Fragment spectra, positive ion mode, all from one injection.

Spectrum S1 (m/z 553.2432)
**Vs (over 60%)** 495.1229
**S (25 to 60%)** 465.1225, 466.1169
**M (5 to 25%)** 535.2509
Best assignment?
Best ion formula, uncertain: C32H33N4O5+. Much of the strong signal is not assigned to this ion. Eluted at 4.4 min.

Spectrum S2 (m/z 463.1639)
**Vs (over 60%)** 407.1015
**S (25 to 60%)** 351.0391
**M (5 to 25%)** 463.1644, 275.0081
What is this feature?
Precursor loses C4H8 to 407.1015. Candidate ion formulas, none certain: C20H33O8P2+, score 0.45. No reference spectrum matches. Eluted at 4.4 min.

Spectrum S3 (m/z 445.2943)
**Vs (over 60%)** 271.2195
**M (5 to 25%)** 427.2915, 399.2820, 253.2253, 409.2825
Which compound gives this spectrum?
Composition C27H41O5+; not identified further. A better scan would help confirm this. Much of the strong signal is not assigned to this ion. Eluted at 3.6 min.

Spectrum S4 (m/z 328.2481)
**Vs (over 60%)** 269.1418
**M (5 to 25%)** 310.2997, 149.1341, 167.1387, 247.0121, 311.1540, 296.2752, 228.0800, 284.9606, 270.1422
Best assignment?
Composition C18H34NO4+; not identified further. A better scan would help confirm this. Much of the strong signal is not assigned to this ion. Eluted at 3.5 min.

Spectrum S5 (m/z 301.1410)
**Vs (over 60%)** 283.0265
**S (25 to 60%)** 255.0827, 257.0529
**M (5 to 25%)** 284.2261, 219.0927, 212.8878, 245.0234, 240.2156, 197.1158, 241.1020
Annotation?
Best ion formula, uncertain: C16H22NaO4+. A better scan would help confirm this. Much of the strong signal is not assigned to this ion. Eluted at 2.6 min.

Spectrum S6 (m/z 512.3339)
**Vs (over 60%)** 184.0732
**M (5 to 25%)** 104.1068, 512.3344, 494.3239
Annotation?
Fragment formulas: 494.3239 C24H49NO7P+, 184.0732 C5H15NO4P+, 104.1068 C5H14NO+. Tentatively the lipid LPC 16:0;O (C24H50NO8P, [M+H]+). Eluted at 3.5 min.

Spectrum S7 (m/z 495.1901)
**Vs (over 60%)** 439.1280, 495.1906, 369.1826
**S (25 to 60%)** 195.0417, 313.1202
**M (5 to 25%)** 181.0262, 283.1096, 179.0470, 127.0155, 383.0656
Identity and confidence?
Precursor loses C4H8 to 439.1280. Candidate ion formulas, none certain: C21H37O9P2+, score 0.83. If right, neutral C21H36O9P2, [M+H]+. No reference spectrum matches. Eluted at 4.4 min.

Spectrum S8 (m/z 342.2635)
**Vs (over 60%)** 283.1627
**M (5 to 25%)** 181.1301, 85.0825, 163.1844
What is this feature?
Best ion formula, uncertain: C19H36NO4+. A better scan would help confirm this. Much of the strong signal is not assigned to this ion. Eluted at 3.8 min.

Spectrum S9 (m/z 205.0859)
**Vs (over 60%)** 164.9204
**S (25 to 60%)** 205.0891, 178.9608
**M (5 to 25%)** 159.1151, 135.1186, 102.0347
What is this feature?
Best ion formula, uncertain: C12H13O3+. A better scan would help confirm this. Eluted at 3.4 min.

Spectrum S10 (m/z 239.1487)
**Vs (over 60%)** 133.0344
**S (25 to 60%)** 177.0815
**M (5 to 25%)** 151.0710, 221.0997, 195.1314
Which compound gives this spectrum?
Composition C10H23O6+; not identified further. A better scan would help confirm this. Much of the strong signal is not assigned to this ion. Eluted at 2.5 min.

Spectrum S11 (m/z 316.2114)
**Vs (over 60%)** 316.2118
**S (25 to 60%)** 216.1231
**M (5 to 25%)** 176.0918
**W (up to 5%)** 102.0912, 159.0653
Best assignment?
Tentatively COC(=O)CCC(=O)OCCN1C(C)(C)CC(O)CC1(C)C (C16H29NO5, [M+H]+). Eluted at 3.1 min.
Candidates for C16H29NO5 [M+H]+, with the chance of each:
- COC(=O)CCC(=O)OCCN1C(C)(C)CC(O)CC1(C)C: 0.64
- C=C(CC(=O)OC)OOCCN1C(C)(C)CC(O)CC1(C)C: 0.06
- COC(=O)CCC(=O)OCCN1C(C)(C)CCC(O)C1(C)C: 0.03
- something else: 0.27

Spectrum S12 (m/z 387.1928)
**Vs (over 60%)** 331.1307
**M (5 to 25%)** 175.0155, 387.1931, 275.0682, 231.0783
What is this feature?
Precursor loses C4H8 to 331.1307. Candidate ion formulas, none certain: C19H32O6P+, score 0.22. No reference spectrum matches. Eluted at 4.5 min.

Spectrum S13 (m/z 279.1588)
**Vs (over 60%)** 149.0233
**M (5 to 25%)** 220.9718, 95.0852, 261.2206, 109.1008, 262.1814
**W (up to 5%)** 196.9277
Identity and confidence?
Ion C16H23O4+, likely [M+H]+ of C16H22O4; structure open. Class: Benzene and substituted derivatives. Eluted at 4.1 min.
Candidates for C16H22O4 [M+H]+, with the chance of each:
- Dibutyl phthalate, CCCCOC(=O)c1ccccc1C(=O)OCCCC: 0.30
- Diisobutyl phthalate, CC(C)COC(=O)c1ccccc1C(=O)OCC(C)C: 0.11
- MEHP, CCCCC(CC)COC(=O)c1ccccc1C(=O)O: 0.08
- Octyl hydrogen phthalate, CCCCCCCCOC(=O)c1ccccc1C(=O)O: 0.05
- something else: 0.46

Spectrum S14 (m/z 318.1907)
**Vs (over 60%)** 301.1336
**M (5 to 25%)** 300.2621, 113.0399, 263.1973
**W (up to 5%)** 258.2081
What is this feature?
Composition C15H28NO6+; not identified further. A better scan would help confirm this. Much of the strong signal is not assigned to this ion. Eluted at 3.9 min.

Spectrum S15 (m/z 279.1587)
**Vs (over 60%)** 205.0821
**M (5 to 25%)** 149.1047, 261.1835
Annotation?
Composition C16H23O4+; not identified further. A better scan would help confirm this. Much of the strong signal is not assigned to this ion. Eluted at 4.6 min.

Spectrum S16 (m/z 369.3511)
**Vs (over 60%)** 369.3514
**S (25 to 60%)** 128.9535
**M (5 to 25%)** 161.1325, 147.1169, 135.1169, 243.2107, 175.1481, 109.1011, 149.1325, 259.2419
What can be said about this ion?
Tentatively Cholesterol, CC(C)CCCC(C)C1CCC2C3CC=C4CC(O)CCC4(C)C3CCC12C (C27H46O, [M+H-H2O]+). Eluted at 3.4 min.
Candidates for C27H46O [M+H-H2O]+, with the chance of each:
- Cholesterol, CC(C)CCCC(C)C1CCC2C3CC=C4CC(O)CCC4(C)C3CCC12C: 0.60
- something else: 0.40

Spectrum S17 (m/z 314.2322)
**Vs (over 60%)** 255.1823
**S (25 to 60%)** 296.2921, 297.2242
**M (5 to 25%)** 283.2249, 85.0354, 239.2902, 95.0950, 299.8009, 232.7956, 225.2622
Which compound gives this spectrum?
Best ion formula, uncertain: C17H32NO4+. A better scan would help confirm this. Much of the strong signal is not assigned to this ion. Eluted at 3.4 min.

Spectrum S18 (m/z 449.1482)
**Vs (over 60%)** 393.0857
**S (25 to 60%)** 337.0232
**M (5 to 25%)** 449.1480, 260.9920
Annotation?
Precursor loses C4H8 to 393.0857. Candidate ion formulas, none certain: C19H31O8P2+, score 0.39; C24H27NaO5P+, score 0.13. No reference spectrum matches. Eluted at 3.1 min.

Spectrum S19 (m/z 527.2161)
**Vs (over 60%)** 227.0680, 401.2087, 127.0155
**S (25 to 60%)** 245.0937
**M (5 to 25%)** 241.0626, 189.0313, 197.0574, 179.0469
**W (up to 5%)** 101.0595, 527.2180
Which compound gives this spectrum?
Ion C22H41O10P2+, likely [M+H]+ of C22H40O10P2; structure open. Eluted at 4.4 min.
Candidates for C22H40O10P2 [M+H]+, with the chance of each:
- COP(=O)(OC)OCC(CO)(CO)COP(=O)(OC)Oc1ccc(C(C)(C)C)cc1C(C)(C)C (in silico): 0.14
- something else: 0.86

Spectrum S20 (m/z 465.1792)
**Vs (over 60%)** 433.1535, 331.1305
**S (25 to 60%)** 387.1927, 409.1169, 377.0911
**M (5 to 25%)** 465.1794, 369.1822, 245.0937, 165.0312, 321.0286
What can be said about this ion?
Precursor loses CH4O to 433.1535, C4H8 to 409.1169. Candidate ion formulas, none certain: C20H35O8P2+, score 0.66. If right, neutral C20H34O8P2, [M+H]+. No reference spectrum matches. Eluted at 4.3 min.

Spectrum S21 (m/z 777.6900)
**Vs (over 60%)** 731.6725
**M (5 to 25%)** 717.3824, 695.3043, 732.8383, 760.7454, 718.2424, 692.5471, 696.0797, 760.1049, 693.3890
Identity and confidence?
Composition C47H94NaO6+; not identified further. A better scan would help confirm this. Much of the strong signal is not assigned to this ion. Eluted at 3.2 min.

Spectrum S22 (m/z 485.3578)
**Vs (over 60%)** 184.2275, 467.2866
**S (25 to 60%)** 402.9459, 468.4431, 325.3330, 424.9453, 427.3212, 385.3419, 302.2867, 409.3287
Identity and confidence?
Best ion formula, uncertain: C26H49N2O6+. A better scan would help confirm this. Much of the strong signal is not assigned to this ion. Eluted at 3.7 min.

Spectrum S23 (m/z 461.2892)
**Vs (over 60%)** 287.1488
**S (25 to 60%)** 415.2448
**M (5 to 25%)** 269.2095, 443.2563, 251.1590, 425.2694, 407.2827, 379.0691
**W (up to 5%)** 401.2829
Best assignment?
Precursor loses 2 H2O to 425.2694. Ion C27H41O6+, likely [M+H]+ of C27H40O6; structure open. A better scan would help confirm this. Eluted at 3.1 min.

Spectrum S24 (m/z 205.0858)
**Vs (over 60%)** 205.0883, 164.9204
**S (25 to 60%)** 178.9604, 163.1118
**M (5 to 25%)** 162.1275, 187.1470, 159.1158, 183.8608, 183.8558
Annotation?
Best ion formula, uncertain: C12H13O3+. A better scan would help confirm this. Eluted at 4.0 min.

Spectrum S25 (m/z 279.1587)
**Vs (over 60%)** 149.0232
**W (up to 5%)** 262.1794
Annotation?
[M+H]+ of C16H22O4; a weak lead is Dibutyl phthalate, CCCCOC(=O)c1ccccc1C(=O)OCCCC or something close to it. Class: Benzene and substituted derivatives. Eluted at 3.2 min.
Candidates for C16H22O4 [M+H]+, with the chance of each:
- Dibutyl phthalate, CCCCOC(=O)c1ccccc1C(=O)OCCCC: 0.51
- Diisobutyl phthalate, CC(C)COC(=O)c1ccccc1C(=O)OCC(C)C: 0.07
- MEHP, CCCCC(CC)COC(=O)c1ccccc1C(=O)O: 0.05
- something else: 0.37

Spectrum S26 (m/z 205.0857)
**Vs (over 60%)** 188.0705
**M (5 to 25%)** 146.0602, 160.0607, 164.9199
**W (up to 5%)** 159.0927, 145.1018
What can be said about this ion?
Best ion formula, uncertain: C12H13O3+. A better scan would help confirm this. Eluted at 2.5 min.

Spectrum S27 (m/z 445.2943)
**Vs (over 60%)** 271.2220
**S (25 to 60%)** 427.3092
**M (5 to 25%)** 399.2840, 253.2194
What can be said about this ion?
Composition C27H41O5+; not identified further. A better scan would help confirm this. Much of the strong signal is not assigned to this ion. Eluted at 3.2 min.

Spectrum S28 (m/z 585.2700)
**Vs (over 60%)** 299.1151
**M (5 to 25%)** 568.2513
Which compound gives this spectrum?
Best ion formula, uncertain: C33H37N4O6+. Eluted at 2.5 min.

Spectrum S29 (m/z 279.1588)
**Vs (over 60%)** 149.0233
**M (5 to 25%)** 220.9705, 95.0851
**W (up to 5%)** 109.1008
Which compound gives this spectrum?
Ion C16H23O4+, likely [M+H]+ of C16H22O4; structure open. Eluted at 3.7 min.
Candidates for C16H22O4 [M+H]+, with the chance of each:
- Dibutyl phthalate, CCCCOC(=O)c1ccccc1C(=O)OCCCC: 0.30
- Diisobutyl phthalate, CC(C)COC(=O)c1ccccc1C(=O)OCC(C)C: 0.11
- MEHP, CCCCC(CC)COC(=O)c1ccccc1C(=O)O: 0.08
- Octyl hydrogen phthalate, CCCCCCCCOC(=O)c1ccccc1C(=O)O: 0.05
- something else: 0.46

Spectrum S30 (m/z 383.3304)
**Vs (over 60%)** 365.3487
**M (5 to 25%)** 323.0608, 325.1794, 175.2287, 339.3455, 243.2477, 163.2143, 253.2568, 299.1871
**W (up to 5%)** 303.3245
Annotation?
Best ion formula, uncertain: C27H43O+. A better scan would help confirm this. Much of the strong signal is not assigned to this ion. Eluted at 4.1 min.

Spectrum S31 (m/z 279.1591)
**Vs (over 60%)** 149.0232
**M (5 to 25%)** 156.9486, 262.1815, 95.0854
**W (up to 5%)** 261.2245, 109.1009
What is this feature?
Ion C16H23O4+, likely [M+H]+ of C16H22O4; structure open. A better scan would help confirm this. Eluted at 2.8 min.
Candidates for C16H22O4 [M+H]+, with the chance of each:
- Dibutyl phthalate, CCCCOC(=O)c1ccccc1C(=O)OCCCC: 0.30
- Diisobutyl phthalate, CC(C)COC(=O)c1ccccc1C(=O)OCC(C)C: 0.09
- MEHP, CCCCC(CC)COC(=O)c1ccccc1C(=O)O: 0.06
- Octyl hydrogen phthalate, CCCCCCCCOC(=O)c1ccccc1C(=O)O: 0.04
- something else: 0.51

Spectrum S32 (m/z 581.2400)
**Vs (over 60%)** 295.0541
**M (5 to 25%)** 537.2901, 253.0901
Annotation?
Best ion formula, uncertain: C33H33N4O6+. A better scan would help confirm this. Eluted at 2.7 min.

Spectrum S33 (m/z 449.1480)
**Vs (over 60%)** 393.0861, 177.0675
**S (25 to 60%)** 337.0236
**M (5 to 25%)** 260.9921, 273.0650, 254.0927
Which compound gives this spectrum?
Precursor loses C4H8 to 393.0861. No formula scored well. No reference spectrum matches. Eluted at 2.5 min.

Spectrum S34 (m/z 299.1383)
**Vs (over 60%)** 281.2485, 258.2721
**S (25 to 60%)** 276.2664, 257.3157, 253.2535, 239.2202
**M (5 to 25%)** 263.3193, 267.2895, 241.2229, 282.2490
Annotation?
Best ion formula, uncertain: C17H19N2O3+. A better scan would help confirm this. Much of the strong signal is not assigned to this ion. Eluted at 3.1 min.

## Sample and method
Organism: Homo sapiens
Mass spectrometer: LTQ Velos ETD
Sample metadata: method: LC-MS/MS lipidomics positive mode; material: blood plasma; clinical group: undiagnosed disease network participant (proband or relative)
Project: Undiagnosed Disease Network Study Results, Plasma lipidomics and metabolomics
